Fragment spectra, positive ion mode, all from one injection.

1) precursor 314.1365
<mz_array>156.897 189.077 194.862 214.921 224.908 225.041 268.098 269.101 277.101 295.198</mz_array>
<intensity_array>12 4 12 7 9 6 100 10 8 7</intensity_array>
Tentatively Coumarin 314, CCOC(=O)c1cc2cc3c4c(c2oc1=O)CCCN4CCC3 (C18H19NO4, [M+H]+). tR 5.2 min.
Possible structures for C18H19NO4 [M+H]+ (probability): Coumarin 314, CCOC(=O)c1cc2cc3c4c(c2oc1=O)CCCN4CCC3: 69%; not listed: 31%
Peaks: 268.098: C16H14NO3+ (C2H6O lost)

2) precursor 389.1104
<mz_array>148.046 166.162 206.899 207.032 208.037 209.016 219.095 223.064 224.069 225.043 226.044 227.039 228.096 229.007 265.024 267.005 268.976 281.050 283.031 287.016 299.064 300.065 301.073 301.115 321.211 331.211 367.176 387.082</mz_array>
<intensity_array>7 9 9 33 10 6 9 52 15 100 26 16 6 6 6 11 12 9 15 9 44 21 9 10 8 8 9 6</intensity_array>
Ion formula probably C20H16F3N2O3+. tR 6.5 min.
Peaks: 265.024: C12H4F3N2O2+ (C8H12O lost)

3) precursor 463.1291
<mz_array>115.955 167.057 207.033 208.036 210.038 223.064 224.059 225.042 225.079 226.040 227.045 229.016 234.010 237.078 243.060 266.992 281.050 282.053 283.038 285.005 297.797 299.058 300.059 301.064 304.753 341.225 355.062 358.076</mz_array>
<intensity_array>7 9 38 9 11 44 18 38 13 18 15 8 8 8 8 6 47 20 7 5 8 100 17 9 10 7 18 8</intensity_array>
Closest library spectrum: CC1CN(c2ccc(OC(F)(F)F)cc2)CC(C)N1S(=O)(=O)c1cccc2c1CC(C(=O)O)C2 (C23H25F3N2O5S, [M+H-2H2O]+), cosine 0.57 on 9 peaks; too weak to name it. No formula scored well. tR 7.1 min.

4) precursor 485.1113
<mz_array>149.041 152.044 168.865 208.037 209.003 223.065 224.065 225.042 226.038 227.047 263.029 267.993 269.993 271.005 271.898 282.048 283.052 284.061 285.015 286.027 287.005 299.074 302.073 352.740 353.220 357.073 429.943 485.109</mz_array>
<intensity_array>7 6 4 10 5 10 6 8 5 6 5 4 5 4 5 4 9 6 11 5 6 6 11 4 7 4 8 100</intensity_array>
Ion formula probably C23H21F3N2NaO3S+. This ion alone may not settle the call. tR 7.2 min.
Peaks: 224.065: C10H10F3NNa+; 271.005: C12H6F3O2S+; 485.109: C23H21F3N2NaO3S+ (precursor)

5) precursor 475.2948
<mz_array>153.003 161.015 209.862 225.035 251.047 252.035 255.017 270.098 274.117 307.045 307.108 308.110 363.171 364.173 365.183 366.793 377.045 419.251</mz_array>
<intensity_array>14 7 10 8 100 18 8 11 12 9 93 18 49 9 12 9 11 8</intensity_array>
Tentatively bis(2,4-ditert-butylphenyl) hydrogen phosphate, CC(C)(C)c1ccc(OP(=O)(O)Oc2ccc(C(C)(C)C)cc2C(C)(C)C)c(C(C)(C)C)c1 (C28H43O4P, [M+H]+). Class: Organic phosphoric acids and derivatives. tR 7.2 min.
Possible structures for C28H43O4P [M+H]+ (probability): bis(2,4-ditert-butylphenyl) hydrogen phosphate, CC(C)(C)c1ccc(OP(=O)(O)Oc2ccc(C(C)(C)C)cc2C(C)(C)C)c(C(C)(C)C)c1: 67%; not listed: 33%
Peaks: 251.047: C12H12O4P+; 307.108: C16H20O4P+ (C12H24 lost); 363.171: C20H28O4P+ (C8H16 lost)

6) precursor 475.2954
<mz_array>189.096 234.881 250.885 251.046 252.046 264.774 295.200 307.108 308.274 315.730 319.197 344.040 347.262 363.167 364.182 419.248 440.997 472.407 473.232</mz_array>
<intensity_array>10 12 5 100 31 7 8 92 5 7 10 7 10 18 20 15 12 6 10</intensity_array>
Tentatively bis(2,4-ditert-butylphenyl) hydrogen phosphate, CC(C)(C)c1ccc(OP(=O)(O)Oc2ccc(C(C)(C)C)cc2C(C)(C)C)c(C(C)(C)C)c1 (C28H43O4P, [M+H]+). Class: Organic phosphoric acids and derivatives. This scan alone may not settle the call. tR 7.2 min.
Possible structures for C28H43O4P [M+H]+ (probability): bis(2,4-ditert-butylphenyl) hydrogen phosphate, CC(C)(C)c1ccc(OP(=O)(O)Oc2ccc(C(C)(C)C)cc2C(C)(C)C)c(C(C)(C)C)c1: 65%; not listed: 35%
Peaks: 251.046: C12H12O4P+; 307.108: C16H20O4P+ (C12H24 lost)

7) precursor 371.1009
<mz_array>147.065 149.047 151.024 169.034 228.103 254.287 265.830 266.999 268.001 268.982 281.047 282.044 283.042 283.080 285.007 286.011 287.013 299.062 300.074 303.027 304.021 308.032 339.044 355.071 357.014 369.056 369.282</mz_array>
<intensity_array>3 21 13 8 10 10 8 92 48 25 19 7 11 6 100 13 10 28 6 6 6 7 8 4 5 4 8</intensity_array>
Likely siloxane background ion. tR 7.7 min.

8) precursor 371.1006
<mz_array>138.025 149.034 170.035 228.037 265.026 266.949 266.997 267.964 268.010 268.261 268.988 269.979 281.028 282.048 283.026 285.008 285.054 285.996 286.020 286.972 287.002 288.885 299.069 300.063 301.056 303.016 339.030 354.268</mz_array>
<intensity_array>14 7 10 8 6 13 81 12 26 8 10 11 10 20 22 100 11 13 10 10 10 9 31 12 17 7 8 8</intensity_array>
Likely siloxane background ion. This scan alone may not settle the call. tR 7.8 min.

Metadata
Acquired on: maXis
Method: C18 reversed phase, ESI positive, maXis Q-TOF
Run type: blank
Data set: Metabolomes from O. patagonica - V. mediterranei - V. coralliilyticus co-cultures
Tags: Coral, vibrio, Coral bleaching
Accession: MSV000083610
